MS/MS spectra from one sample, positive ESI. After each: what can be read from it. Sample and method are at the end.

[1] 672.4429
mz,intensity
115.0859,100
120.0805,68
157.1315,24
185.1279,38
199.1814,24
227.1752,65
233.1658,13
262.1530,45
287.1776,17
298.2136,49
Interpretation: Best ion formula, uncertain: C35H58N7O6+. (p = 0.80). Retention 444 s.
Fragment ions: 115.0859: C5H11N2O+; 120.0805: C8H10N+; 185.1279: C9H17N2O2+; 227.1752: C12H23N2O2+; 262.1530: C14H20N3O2+; 287.1776: C22H23+; 298.2136: C18H26N4+•

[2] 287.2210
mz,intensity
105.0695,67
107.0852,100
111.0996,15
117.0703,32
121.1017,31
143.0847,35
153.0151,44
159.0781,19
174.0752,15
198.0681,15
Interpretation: The ion is C16H31O4+. Retention 471 s.

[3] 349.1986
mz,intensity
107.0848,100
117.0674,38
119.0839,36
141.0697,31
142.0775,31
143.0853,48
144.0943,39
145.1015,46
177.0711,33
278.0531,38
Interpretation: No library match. No confident formula. Low-mass fragments fit 143.0853 C11H11+, 141.0697 C11H9+, 107.0848 C8H11+. Retention 465 s.

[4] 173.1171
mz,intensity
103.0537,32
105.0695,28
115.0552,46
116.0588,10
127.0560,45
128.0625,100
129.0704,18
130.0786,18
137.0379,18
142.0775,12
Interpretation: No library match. No confident formula. Retention 451 s.

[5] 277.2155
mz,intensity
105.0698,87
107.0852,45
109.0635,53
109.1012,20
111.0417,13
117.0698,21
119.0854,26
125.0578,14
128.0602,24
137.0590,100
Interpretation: The ion is C18H29O2+. This scan alone may not settle the call. (p = 0.97). Retention 476 s.
Fragment ions: 105.0698: C8H9+ (C10H20O2 lost); 107.0852: C8H11+ (C10H18O2 lost); 109.0635: C7H9O+ (C11H20O lost); 109.1012: C8H13+ (C10H16O2 lost); 117.0698: C9H9+ (C9H20O2 lost); 119.0854: C9H11+ (C9H18O2 lost); 137.0590: C8H9O2+ (C10H20 lost)
Chance of each structure for C18H28O2 [M+H]+: Bolandiol, CC12CCC3C4CCC(O)C=C4CCC3C1CCC2O, p=21%; 19 norandrosterone, CC12CCC3C4CCC(O)CC4CCC3C1CCC2=O, p=13%; 19-Nor-5-androstenediol, CC12CCC3C4CCC(O)CC4=CCC3C1CCC2O, p=10%; something else, p=56%

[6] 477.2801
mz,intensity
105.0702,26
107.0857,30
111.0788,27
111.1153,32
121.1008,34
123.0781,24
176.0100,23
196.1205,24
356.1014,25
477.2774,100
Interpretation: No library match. No confident formula. Retention 470 s.

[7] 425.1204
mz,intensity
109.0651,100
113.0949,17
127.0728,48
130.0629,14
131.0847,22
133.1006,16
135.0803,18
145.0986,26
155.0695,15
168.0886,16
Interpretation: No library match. No confident formula. Low-mass fragments fit 155.0695 C8H11O3+, 135.0803 C9H11O+, 131.0847 C10H11+. Retention 458 s.

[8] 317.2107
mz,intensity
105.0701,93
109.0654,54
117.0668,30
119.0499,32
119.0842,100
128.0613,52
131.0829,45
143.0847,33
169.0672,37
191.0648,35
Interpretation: The ion is C20H29O3+. Retention 459 s.

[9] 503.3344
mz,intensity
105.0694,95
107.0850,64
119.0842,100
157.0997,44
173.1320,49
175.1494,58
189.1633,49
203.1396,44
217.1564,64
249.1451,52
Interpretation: Best ion formula, uncertain: C30H47O6+. (p = 0.62). Retention 464 s.
Fragment ions: 105.0694: C8H9+; 107.0850: C8H11+; 119.0842: C9H11+; 157.0997: C12H13+; 173.1320: C13H17+; 189.1633: C14H21+

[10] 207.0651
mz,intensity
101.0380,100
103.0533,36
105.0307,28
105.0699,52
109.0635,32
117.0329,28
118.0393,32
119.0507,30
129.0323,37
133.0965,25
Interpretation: Best ion formula, uncertain: C11H11O4+. This ion alone may not settle the call. (p = 0.88). Retention 457 s.
Fragment ions: 101.0380: C8H5+ (C3H6O4 lost); 103.0533: C8H7+ (C3H4O4 lost); 105.0699: C8H9+ (C3H2O4 lost); 109.0635: C7H9O+ (C4H2O3 lost); 117.0329: C8H5O+ (C3H6O3 lost); 129.0323: C9H5O+ (C2H6O3 lost)

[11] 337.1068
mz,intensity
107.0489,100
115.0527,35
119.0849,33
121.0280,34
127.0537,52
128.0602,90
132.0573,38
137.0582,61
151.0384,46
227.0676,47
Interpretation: Best ion formula, uncertain: C20H17O5+. (p = 0.57). Retention 440 s.
Fragment ions: 107.0489: C7H7O+; 115.0527: C9H7+; 119.0849: C9H11+; 121.0280: C7H5O2+; 127.0537: C10H7+; 132.0573: C9H8O+•; 137.0582: C8H9O2+; 151.0384: C8H7O3+ (C12H10O2 lost)

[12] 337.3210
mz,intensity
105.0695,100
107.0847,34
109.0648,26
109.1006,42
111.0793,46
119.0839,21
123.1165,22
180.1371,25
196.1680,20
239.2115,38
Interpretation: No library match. Candidate ion formulas, none certain: C21H41N2O+, score 0.31. Low-mass fragments fit 123.1165 C9H15+, 109.1006 C8H13+, 109.0648 C7H9O+, 107.0847 C8H11+, 105.0695 C8H9+. Retention 478 s.

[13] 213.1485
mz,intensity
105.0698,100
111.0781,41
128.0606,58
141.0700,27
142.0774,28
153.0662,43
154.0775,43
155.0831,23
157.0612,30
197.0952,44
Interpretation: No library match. No confident formula. Retention 445 s.

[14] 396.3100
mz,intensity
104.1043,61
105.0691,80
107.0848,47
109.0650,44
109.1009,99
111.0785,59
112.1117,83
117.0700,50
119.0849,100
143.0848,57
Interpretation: Best ion formula, uncertain: C23H42NO4+. (p = 0.85). Retention 463 s.
Fragment ions: 105.0691: C8H9+; 107.0848: C8H11+; 109.0650: C7H9O+; 109.1009: C8H13+; 112.1117: C7H14N+; 117.0700: C9H9+; 119.0849: C9H11+; 143.0848: C11H11+

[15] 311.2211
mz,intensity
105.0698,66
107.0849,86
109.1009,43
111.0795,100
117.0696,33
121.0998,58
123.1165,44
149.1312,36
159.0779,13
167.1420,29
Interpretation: Ion C18H31O4+, likely [M+H]+ of C18H30O4; structure open. (p = 0.83). Retention 458 s.
Fragment ions: 105.0698: C8H9+; 107.0849: C8H11+; 109.1009: C8H13+; 111.0795: C7H11O+; 117.0696: C9H9+ (C9H22O4 lost); 123.1165: C9H15+ (C9H16O4 lost); 149.1312: C11H17+ (C7H14O4 lost); 167.1420: C11H19O+ (C7H12O3 lost)

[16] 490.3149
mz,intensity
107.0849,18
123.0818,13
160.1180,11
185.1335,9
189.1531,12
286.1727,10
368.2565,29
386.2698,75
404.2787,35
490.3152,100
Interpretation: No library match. No confident formula. Low-mass fragments fit 107.0849 C8H11+. Retention 438 s.

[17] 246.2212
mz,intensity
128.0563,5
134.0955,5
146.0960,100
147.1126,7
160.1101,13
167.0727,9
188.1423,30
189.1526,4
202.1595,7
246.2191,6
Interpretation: Ion C17H28N+, likely [M+H]+ of C17H27N; structure open. (p = 0.70). Retention 448 s.
Fragment ions: 134.0955: C9H12N+ (C8H16 lost); 146.0960: C10H12N+ (C7H16 lost); 188.1423: C13H18N+ (C4H10 lost); 246.2191: C17H28N+ precursor

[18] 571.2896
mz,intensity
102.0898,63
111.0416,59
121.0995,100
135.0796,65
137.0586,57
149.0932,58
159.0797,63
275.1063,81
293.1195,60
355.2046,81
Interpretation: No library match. No confident formula. Low-mass fragments fit 135.0796 C9H11O+. Retention 476 s.

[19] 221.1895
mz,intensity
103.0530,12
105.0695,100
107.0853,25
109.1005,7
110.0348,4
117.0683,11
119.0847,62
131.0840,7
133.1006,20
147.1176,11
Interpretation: Ion C15H25O+, likely [M+H]+ of C15H24O; structure open. (p = 0.72). Retention 477 s.
Fragment ions: 103.0530: C8H7+ (C7H18O lost); 105.0695: C8H9+ (C7H16O lost); 107.0853: C8H11+ (C7H14O lost); 109.1005: C8H13+ (C7H12O lost); 119.0847: C9H11+ (C6H14O lost)

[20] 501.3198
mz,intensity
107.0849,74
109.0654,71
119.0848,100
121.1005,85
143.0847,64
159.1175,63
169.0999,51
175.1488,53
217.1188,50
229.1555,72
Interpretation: The ion is C30H45O6+. Retention 450 s.

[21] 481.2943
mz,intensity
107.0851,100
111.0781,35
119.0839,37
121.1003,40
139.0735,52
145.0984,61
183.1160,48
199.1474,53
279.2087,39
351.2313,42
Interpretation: Best ion formula, uncertain: C30H41O5+. This ion alone may not settle the call. Retention 458 s.

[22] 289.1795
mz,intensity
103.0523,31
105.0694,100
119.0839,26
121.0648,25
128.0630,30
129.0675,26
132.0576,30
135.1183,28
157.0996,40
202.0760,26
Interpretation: Ion C18H25O3+, likely [M+H]+ of C18H24O3; structure open. Retention 467 s.

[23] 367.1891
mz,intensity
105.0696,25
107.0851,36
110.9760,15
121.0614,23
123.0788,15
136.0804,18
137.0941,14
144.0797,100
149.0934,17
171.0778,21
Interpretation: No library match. No confident formula. Low-mass fragments fit 144.0797 C10H10N+, 107.0851 C8H11+, 105.0696 C8H9+. Retention 462 s.

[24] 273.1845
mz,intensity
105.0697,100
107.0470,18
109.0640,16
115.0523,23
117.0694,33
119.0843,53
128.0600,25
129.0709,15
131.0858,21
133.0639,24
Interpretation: The ion is C18H25O2+. This scan alone may not settle the call. (p = 0.91). Retention 453 s.
Fragment ions: 105.0697: C8H9+ (C10H16O2 lost); 109.0640: C7H9O+ (C11H16O lost); 117.0694: C9H9+ (C9H16O2 lost); 119.0843: C9H11+ (C9H14O2 lost); 131.0858: C10H11+ (C8H14O2 lost); 133.0639: C9H9O+ (C9H16O lost)

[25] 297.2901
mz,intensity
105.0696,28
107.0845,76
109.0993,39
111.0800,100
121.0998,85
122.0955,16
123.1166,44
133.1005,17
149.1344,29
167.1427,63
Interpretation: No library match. No confident formula. Low-mass fragments fit 167.1427 C11H19O+, 123.1166 C9H15+, 111.0800 C7H11O+. Retention 441 s.

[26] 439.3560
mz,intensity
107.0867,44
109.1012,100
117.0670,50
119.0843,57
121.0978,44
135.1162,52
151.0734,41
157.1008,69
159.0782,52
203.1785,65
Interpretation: The ion is C30H47O2+. Some main peaks are unassigned, so the spectrum may be mixed. Retention 466 s.

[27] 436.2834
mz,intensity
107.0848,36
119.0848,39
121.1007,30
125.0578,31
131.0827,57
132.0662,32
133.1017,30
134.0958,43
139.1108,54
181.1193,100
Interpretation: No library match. No confident formula. Low-mass fragments fit 139.1108 C9H15O+, 134.0958 C9H12N+, 119.0848 C9H11+, 107.0848 C8H11+. Retention 461 s.

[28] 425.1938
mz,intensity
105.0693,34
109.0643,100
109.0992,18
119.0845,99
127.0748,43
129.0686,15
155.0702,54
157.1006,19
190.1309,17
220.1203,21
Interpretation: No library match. No confident formula. Low-mass fragments fit 157.1006 C12H13+, 129.0686 C10H9+, 127.0748 C7H11O2+, 119.0845 C9H11+, 109.0643 C7H9O+, 105.0693 C8H9+. Retention 476 s.

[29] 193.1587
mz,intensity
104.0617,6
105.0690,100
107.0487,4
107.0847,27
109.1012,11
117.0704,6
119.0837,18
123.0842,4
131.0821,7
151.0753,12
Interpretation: Best ion formula, uncertain: C13H21O+. (p = 0.72). Retention 452 s.
Fragment ions: 105.0690: C8H9+ (C5H12O lost); 107.0487: C7H7O+ (C6H14 lost); 107.0847: C8H11+ (C5H10O lost); 109.1012: C8H13+ (C5H8O lost)

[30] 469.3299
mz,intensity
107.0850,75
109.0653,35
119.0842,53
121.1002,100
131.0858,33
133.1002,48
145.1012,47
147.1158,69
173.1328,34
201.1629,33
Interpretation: Ion C30H45O4+, likely [M+H]+ of C30H44O4; structure open. (p = 0.73). Retention 461 s.
Fragment ions: 107.0850: C8H11+; 119.0842: C9H11+; 131.0858: C10H11+; 145.1012: C11H13+; 147.1158: C11H15+; 201.1629: C15H21+

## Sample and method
Organism: Oldenlandia diffusa
Mass spectrometer: 6545 Q-TOF LC/MS
Preparation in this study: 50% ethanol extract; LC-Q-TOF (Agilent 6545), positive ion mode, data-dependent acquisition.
Sample: material: herbal medicine (traditional Chinese medicine) extract; extract: 50% ethanol
Project: TCM BHSSC 50% EtOH extract Positive ion data
MassIVE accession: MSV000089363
